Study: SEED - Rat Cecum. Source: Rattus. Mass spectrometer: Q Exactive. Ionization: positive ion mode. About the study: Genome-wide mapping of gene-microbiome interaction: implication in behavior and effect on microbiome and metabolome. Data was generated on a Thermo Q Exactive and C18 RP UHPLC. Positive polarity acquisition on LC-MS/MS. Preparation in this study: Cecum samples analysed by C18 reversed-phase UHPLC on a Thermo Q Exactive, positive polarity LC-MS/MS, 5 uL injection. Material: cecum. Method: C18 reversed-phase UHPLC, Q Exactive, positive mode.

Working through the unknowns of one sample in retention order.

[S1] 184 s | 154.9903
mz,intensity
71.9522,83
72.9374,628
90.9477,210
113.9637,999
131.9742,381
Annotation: Likely inorganic or metal-containing ion.

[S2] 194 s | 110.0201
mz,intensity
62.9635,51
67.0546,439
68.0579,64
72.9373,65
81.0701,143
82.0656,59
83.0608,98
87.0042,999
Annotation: Likely magnesium adduct ion: MgC2H4N3O+. This scan alone may not settle the call.

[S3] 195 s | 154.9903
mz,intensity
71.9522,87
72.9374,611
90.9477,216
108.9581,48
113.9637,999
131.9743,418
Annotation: Likely inorganic or metal-containing ion.

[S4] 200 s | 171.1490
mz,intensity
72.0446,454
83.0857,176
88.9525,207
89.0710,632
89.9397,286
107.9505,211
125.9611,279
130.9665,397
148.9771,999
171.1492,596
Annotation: Best ion formula, uncertain: C9H19N2O+. Much of the strong signal is not assigned to this ion.

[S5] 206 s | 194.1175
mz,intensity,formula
58.0657,196,C3H8N+
71.9522,198,
107.0491,22,
111.9681,61,
112.9784,34,
129.9789,24,
130.9890,89,
135.0440,717,C8H7O2+ loss of C3H9N
194.1175,999,precursor
Annotation: Likely formula C11H16NO2 ([M]+, ion C11H16NO2+).
Ranked candidates for C11H16NO2 [M]+: (4-carboxyphenyl)methyl-trimethylazanium, C[N+](C)(C)Cc1ccc(C(=O)O)cc1 0.48; (3-carboxyphenyl)methyl-trimethylazanium, C[N+](C)(C)Cc1cccc(C(=O)O)c1 0.03; not listed 0.49

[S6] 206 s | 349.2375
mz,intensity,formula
107.0857,87,C8H11+
135.1165,75,C10H15+
147.1169,73,C11H15+
159.1169,78,C12H15+
283.2053,62,C20H27O+ loss of CH6O3
295.2050,84,C21H27O+ loss of 3 H2O
301.2154,110,C20H29O2+ loss of CH4O2
313.2151,152,C21H29O2+ loss of 2 H2O
331.2268,62,C21H31O3+ loss of H2O
349.2374,999,precursor
Annotation: Tentatively Alfadolone, CC12CC(=O)C3C(CCC4CC(O)CCC43C)C1CCC2C(=O)CO (C21H32O4, [M+H]+). Likely class: Steroids and steroid derivatives.
Ranked candidates for C21H32O4 [M+H]+: Alfadolone, CC12CC(=O)C3C(CCC4CC(O)CCC43C)C1CCC2C(=O)CO 0.60; CC(=O)C1(O)CCC2C3CCC4CC(O)CCC4(C)C3C(=O)CC21C 0.07; CC12CCCCC1CCC1C2C2CC3(C(O)O2)C(C(=O)CO)CCC13 0.05; CC12CCC(O)CC1CCC1C2C(=O)CC2(C)C1CCC(=O)C2(C)O 0.04; not listed 0.24

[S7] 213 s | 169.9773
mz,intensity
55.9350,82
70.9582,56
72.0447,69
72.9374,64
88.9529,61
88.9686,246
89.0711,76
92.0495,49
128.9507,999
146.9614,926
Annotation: Likely inorganic or metal-containing ion.

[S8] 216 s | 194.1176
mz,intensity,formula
58.0656,179,C3H8N+
71.9521,143,
107.0492,28,C7H7O+ loss of C4H9NO
111.9685,30,
112.9782,46,
129.9786,22,
130.9890,66,
135.0441,649,C8H7O2+ loss of C3H9N
138.0549,23,
194.1176,999,precursor
Annotation: Likely formula C11H16NO2 ([M]+, ion C11H16NO2+).
Ranked candidates for C11H16NO2 [M]+: (4-carboxyphenyl)methyl-trimethylazanium, C[N+](C)(C)Cc1ccc(C(=O)O)cc1 0.48; (3-carboxyphenyl)methyl-trimethylazanium, C[N+](C)(C)Cc1cccc(C(=O)O)c1 0.03; not listed 0.49

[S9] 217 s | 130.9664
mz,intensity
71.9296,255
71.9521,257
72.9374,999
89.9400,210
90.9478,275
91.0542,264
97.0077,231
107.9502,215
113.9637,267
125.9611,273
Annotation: Likely inorganic or metal-containing ion.

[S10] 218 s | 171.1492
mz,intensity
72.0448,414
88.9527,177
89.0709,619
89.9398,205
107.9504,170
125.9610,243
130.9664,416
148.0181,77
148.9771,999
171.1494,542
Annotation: Best ion formula, uncertain: C9H19N2O+. Much of the strong signal is not assigned to this ion.

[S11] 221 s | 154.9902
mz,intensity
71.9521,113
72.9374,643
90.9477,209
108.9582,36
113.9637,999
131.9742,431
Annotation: Likely inorganic or metal-containing ion.

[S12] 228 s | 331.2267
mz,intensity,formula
81.0701,451,C6H9+
95.0857,366,C7H11+
121.0649,303,C8H9O+
147.1165,364,C11H15+
149.1327,372,C11H17+
159.1172,306,C12H15+
173.1329,443,C13H17+
219.1369,999,
220.1419,305,
297.2204,393,
Annotation: Ion formula C21H31O3+; adduct and structure open. Likely class: Steroids and steroid derivatives.
Ranked candidates for C21H30O3 [M+H]+: Bezisterim, C#CC1(O)CCC2C3C(O)C=C4CC(O)CCC4(C)C3CCC21C 0.23; Dehydroepiandrosterone acetate, CC(=O)OC1CCC2(C)C(=CCC3C4CCC(=O)C4(C)CCC32)C1 0.08; CC(=O)C1=CC=C2C3CCC4CC(O)CCC4(C)C3CC(O)C12C 0.07; CC(=O)C1=C(C)CC2C3CC=C4OC(O)CCC4(C)C3CCC12C 0.04; not listed 0.58

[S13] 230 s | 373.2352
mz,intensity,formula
159.1933,5,
261.2736,6,
267.2144,5,
355.2249,129,C21H32NaO3+ loss of H2O
355.2646,21,
356.2273,12,
373.2350,999,precursor
Annotation: Likely formula C21H34O4 ([M+Na]+, ion C21H34NaO4+).

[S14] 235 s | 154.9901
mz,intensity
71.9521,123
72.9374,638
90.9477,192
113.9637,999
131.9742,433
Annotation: Likely inorganic or metal-containing ion.

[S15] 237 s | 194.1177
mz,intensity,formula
58.0656,151,C3H8N+
71.9521,275,
107.0491,30,C7H7O+ loss of C4H9NO
111.9683,69,
112.9784,113,
130.9889,165,
135.0440,635,C8H7O2+ loss of C3H9N
194.1175,999,precursor
Annotation: Likely formula C11H16NO2 ([M]+, ion C11H16NO2+).
Ranked candidates for C11H16NO2 [M]+: (4-carboxyphenyl)methyl-trimethylazanium, C[N+](C)(C)Cc1ccc(C(=O)O)cc1 0.48; (3-carboxyphenyl)methyl-trimethylazanium, C[N+](C)(C)Cc1cccc(C(=O)O)c1 0.03; not listed 0.49

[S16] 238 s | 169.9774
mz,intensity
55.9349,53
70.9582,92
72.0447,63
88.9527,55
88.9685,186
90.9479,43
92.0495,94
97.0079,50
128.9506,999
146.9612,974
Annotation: Likely inorganic or metal-containing ion.

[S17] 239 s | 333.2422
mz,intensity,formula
107.0852,105,C8H11+
121.1010,72,C9H13+
133.1010,74,C10H13+
135.1169,90,C10H15+
147.1169,104,C11H15+
159.1171,60,C12H15+
285.2205,70,C20H29O+ loss of CH4O2
297.2214,82,C21H29O+ loss of 2 H2O
315.2318,74,C21H31O2+ loss of H2O
333.2421,999,precursor
Annotation: Tentatively Alfaxalone, CC(=O)C1CCC2C3CCC4CC(O)CCC4(C)C3C(=O)CC12C or a related isomer (C21H32O3, [M+H]+). Likely class: Steroids and steroid derivatives.
Ranked candidates for C21H32O3 [M+H]+: Alfaxalone, CC(=O)C1CCC2C3CCC4CC(O)CCC4(C)C3C(=O)CC12C 0.47; CC(=O)C1CCC2C3CCC4CC(O)CCC4(C)C3C3OC3C12C 0.06; not listed 0.47

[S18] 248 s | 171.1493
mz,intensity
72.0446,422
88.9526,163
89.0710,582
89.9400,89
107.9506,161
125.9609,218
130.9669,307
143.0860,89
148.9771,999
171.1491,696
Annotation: Best ion formula, uncertain: C9H19N2O+.

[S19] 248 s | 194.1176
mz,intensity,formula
58.0656,253,C3H8N+
71.9521,270,
107.0490,32,C7H7O+ loss of C4H9NO
111.9684,64,
112.9782,92,
130.9887,89,
135.0440,662,C8H7O2+ loss of C3H9N
194.1174,999,precursor
Annotation: Likely formula C11H16NO2 ([M]+, ion C11H16NO2+).
Ranked candidates for C11H16NO2 [M]+: (4-carboxyphenyl)methyl-trimethylazanium, C[N+](C)(C)Cc1ccc(C(=O)O)cc1 0.48; (3-carboxyphenyl)methyl-trimethylazanium, C[N+](C)(C)Cc1cccc(C(=O)O)c1 0.03; not listed 0.49

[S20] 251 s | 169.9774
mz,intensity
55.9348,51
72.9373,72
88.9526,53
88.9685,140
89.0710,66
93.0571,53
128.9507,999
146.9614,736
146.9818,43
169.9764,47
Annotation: Likely inorganic or metal-containing ion.

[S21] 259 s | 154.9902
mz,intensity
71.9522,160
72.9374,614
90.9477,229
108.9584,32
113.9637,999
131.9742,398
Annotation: Likely inorganic or metal-containing ion.

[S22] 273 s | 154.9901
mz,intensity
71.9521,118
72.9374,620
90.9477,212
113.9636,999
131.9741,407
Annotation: Likely inorganic or metal-containing ion.

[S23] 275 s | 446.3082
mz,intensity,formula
75.0265,999,C3H7S+
92.0529,241,C3H10NS+
133.1013,60,C10H13+
159.1169,51,C12H15+
174.0949,169,C8H16NOS+
227.1795,57,C17H23+
337.2522,192,C24H33O+
355.2624,54,C24H35O2+ loss of C3H9NS
428.2971,210,C27H42NOS+ loss of H2O
446.3103,142,precursor
Annotation: Tentatively CSCCNC(=O)CCC(C)C1CCC2C3C(O)CC4CC(O)CCC4(C)C3CC(O)C12C (C27H47NO4S, [M+H-2H2O]+).
Ranked candidates for C27H47NO4S [M+H-2H2O]+: CSCCNC(=O)CCC(C)C1CCC2C3C(O)CC4CC(O)CCC4(C)C3CC(O)C12C 0.63; not listed 0.37

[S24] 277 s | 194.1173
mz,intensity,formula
58.0656,213,C3H8N+
71.9521,332,
107.0490,50,C7H7O+ loss of C4H9NO
111.9684,92,
112.9783,121,
119.0856,71,C9H11+ loss of C2H5NO2
130.9889,196,
135.0439,704,C8H7O2+ loss of C3H9N
147.1170,73,
194.1175,999,precursor
Annotation: Likely formula C11H16NO2 ([M]+, ion C11H16NO2+).
Ranked candidates for C11H16NO2 [M]+: (4-carboxyphenyl)methyl-trimethylazanium, C[N+](C)(C)Cc1ccc(C(=O)O)cc1 0.48; (3-carboxyphenyl)methyl-trimethylazanium, C[N+](C)(C)Cc1cccc(C(=O)O)c1 0.03; not listed 0.49

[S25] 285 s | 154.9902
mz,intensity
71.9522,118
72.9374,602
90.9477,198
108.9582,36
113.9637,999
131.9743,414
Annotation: Likely inorganic or metal-containing ion.

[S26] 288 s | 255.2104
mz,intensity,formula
109.1012,108,C8H13+
139.0754,50,
145.1009,56,C11H13+
159.1170,129,C12H15+ loss of C7H12
171.1166,57,C13H15+ loss of C6H12
185.1317,108,C14H17+ loss of C5H10
195.1381,407,
199.1482,151,C15H19+ loss of C4H8
232.9290,50,
255.2105,999,precursor
Annotation: Ion formula C19H27+; adduct and structure open.

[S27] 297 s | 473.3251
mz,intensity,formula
121.1012,104,C9H13+
149.0959,94,C10H13O+
173.1323,64,C13H17+
185.1318,72,C14H17+
187.1478,228,C14H19+
191.1415,67,
431.2855,69,
446.3928,68,
449.7786,64,
473.3251,999,precursor
Annotation: Best ion formula, uncertain: C29H45O5+.

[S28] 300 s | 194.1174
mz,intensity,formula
58.0656,206,C3H8N+
71.9521,321,
107.0489,47,C7H7O+ loss of C4H9NO
111.9683,130,
112.9663,27,
112.9782,101,
129.9789,62,
130.9890,126,
135.0440,730,C8H7O2+ loss of C3H9N
194.1175,999,precursor
Annotation: Likely formula C11H16NO2 ([M]+, ion C11H16NO2+).
Ranked candidates for C11H16NO2 [M]+: (4-carboxyphenyl)methyl-trimethylazanium, C[N+](C)(C)Cc1ccc(C(=O)O)cc1 0.48; (3-carboxyphenyl)methyl-trimethylazanium, C[N+](C)(C)Cc1cccc(C(=O)O)c1 0.03; not listed 0.49

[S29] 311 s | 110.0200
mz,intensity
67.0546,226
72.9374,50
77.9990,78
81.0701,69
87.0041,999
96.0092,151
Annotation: Likely magnesium adduct ion: MgC2H4N3O+. This scan alone may not settle the call.

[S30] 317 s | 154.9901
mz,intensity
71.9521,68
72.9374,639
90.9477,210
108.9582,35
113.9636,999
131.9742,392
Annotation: Likely inorganic or metal-containing ion.
